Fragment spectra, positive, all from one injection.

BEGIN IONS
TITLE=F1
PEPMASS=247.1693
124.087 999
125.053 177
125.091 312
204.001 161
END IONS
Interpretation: Best ion formula, uncertain: C16H23O2+. Elutes at 338 s.

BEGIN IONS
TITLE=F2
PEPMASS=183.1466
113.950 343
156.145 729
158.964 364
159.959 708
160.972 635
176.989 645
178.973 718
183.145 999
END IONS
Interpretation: Best ion formula, uncertain: C10H19N2O+. A better scan would help confirm this. Elutes at 229 s.

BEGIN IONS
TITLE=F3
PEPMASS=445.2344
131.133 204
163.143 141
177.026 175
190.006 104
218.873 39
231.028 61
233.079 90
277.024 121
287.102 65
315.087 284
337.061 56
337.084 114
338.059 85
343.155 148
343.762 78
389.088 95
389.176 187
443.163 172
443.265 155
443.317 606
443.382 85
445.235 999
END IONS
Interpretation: Precursor loses C4H8 to 389.176. Fragments with one fitting formula: 163.143 C7H19N2O2+. Elutes at 594 s.

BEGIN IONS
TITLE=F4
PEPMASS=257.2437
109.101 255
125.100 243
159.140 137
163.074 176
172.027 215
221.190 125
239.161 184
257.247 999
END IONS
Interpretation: Best ion formula, uncertain: C16H33O2+. A better scan would help confirm this. Elutes at 456 s.

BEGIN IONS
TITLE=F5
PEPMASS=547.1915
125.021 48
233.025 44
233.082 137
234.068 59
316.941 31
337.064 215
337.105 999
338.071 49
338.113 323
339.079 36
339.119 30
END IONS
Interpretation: Ranked ion formulas (unconfirmed): C26H31N2O11+ 0.10. Elutes at 391 s.

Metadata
Acquired on: maXis
This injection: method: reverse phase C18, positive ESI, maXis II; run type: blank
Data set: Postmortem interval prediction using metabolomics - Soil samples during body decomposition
